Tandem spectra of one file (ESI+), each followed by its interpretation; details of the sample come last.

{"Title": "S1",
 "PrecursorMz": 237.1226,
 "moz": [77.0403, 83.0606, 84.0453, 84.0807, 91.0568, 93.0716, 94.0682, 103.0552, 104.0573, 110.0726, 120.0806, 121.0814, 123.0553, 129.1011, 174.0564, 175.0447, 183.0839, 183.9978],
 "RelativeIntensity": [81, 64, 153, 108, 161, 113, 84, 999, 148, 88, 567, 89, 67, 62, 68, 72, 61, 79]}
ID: Ion C12H17N2O3+, likely [M+H]+ of C12H16N2O3; structure open. Eluted at 90 s.

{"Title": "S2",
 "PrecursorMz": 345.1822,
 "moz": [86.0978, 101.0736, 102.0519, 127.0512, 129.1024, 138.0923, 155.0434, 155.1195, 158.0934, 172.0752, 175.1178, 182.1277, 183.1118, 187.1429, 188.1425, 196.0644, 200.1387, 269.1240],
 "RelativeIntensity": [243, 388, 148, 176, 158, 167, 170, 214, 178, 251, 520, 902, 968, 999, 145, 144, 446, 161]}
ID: Fragments with one fitting formula: 129.1024 C6H13N2O+. No confident formula. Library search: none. Eluted at 135 s.

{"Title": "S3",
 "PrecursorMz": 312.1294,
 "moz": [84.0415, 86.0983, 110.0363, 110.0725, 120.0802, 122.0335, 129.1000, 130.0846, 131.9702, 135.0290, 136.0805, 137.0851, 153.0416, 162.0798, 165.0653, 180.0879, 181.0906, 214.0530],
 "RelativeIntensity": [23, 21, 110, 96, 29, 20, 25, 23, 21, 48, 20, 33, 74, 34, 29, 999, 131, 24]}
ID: Likely N2,N2-Dimethylguanosine, CN(C)c1nc2c(ncn2C2OC(CO)C(O)C2O)c(=O)[nH]1 (C12H17N5O5, [M+H]+). Class: Purine nucleosides. Eluted at 137 s.
Possible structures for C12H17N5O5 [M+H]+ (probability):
N2,N2-Dimethylguanosine, CN(C)c1nc2c(ncn2C2OC(CO)C(O)C2O)c(=O)[nH]1 (83%)
none of these (17%)
Fragment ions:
110.0363: C6H6O2+•
180.0879: C7H10N5O+

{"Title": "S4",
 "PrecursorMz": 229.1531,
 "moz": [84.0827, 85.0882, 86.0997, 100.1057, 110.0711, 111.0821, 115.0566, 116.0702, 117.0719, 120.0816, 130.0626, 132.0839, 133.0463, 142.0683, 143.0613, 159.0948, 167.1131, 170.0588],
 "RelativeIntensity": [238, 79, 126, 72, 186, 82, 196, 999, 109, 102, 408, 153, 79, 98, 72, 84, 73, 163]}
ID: Ion C11H21N2O3+, likely [M+H]+ of C11H20N2O3; structure open. Class: Carboxylic acids and derivatives. Eluted at 148 s.
Fragment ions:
116.0702: C5H10NO2+

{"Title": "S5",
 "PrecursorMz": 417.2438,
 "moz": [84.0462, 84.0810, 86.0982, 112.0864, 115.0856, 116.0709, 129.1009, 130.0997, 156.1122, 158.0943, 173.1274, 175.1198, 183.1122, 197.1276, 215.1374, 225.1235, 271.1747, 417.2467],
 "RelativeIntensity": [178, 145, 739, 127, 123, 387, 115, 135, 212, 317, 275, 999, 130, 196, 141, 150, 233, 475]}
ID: Ion C17H33N6O6+, likely [M+H]+ of C17H32N6O6; structure open. Class: Polypeptides. Eluted at 144 s.
Fragment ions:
84.0810: C5H10N+
112.0864: C5H10N3+
115.0856: C5H11N2O+
116.0709: C5H10NO2+
156.1122: C7H14N3O+
173.1274: C8H17N2O2+
183.1122: C9H15N2O2+
197.1276: C10H17N2O2+
225.1235: C11H17N2O3+
271.1747: C12H23N4O3+
417.2467: precursor

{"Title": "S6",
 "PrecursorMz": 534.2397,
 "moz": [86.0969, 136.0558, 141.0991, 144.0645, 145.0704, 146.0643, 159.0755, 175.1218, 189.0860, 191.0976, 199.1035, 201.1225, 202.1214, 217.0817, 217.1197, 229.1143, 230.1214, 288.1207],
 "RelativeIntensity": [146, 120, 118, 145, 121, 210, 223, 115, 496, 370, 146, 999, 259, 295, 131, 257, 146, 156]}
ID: Fragments with one fitting formula: 159.0755 C6H11N2O3+, 144.0645 C6H10NO3+. No confident formula. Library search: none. Eluted at 144 s.

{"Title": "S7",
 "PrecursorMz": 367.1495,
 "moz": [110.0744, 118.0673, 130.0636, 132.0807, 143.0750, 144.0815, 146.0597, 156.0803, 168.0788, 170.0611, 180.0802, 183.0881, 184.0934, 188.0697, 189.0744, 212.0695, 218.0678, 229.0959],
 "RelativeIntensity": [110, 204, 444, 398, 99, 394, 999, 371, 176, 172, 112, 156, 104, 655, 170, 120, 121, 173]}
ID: [M+H]+ of C17H22N2O7; probably 1-beta-D-Glucopyranosyl-L-tryptophan, NC(Cc1cn(C2OC(CO)C(O)C(O)C2O)c2ccccc12)C(=O)O or a near isomer. Class: Nucleoside and nucleotide analogues. Eluted at 137 s.
Possible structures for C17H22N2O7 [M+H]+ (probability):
1-beta-D-Glucopyranosyl-L-tryptophan, NC(Cc1cn(C2OC(CO)C(O)C(O)C2O)c2ccccc12)C(=O)O (33%)
Tryptophan 2-C-mannoside, NC(Cc1c(C2OC(CO)C(O)C(O)C2O)[nH]c2ccccc12)C(=O)O (25%)
NC(Cc1c[nH]c2ccccc12)C(=O)OC1C(O)OC(CO)C(O)C1O (5%)
O=C(O)C(Cc1c[nH]c2ccccc12)NC1OC(CO)C(O)C(O)C1O (3%)
none of these (34%)
Fragment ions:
132.0807: C9H10N+
146.0597: C9H8NO+
156.0803: C11H10N+
180.0802: C13H10N+
183.0881: C9H13NO3+•
188.0697: C11H10NO2+
218.0678: C11H10N2O3+•
229.0959: C13H13N2O2+

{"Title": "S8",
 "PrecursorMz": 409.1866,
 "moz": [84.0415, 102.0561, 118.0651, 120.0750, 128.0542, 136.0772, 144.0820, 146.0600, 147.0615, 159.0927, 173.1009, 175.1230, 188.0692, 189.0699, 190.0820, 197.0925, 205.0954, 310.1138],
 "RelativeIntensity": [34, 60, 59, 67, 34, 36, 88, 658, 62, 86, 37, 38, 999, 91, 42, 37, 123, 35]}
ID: Ion formula probably C22H25N4O4+. This scan alone may not settle the call. Eluted at 143 s.
Fragment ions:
118.0651: C8H8N+
146.0600: C9H8NO+
190.0820: C6H12N3O4+

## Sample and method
Sample origin: Mus musculus
MS platform: maXis
Study design: Antibiotic-treated mice were gavaged with individual bile acids (glycocholic, taurocholic, tyrosocholic, or a phenylalanocholic/leucocholic/tyrosocholic mix) or vehicle. Tissues and blood from many body sites were profiled by LC-MS to map bile acid distribution.
This injection: extract: methanol-water (7:3); material: caecum; treatment: gavage of Glycocholic acid; method: C18 reverse phase, ESI positive, maXis Impact HD; health: healthy; background: antibiotic treated (ampicillin, vancomycin, neomycin, metronidazole)
Project: Antibiotic Mice All Tissue
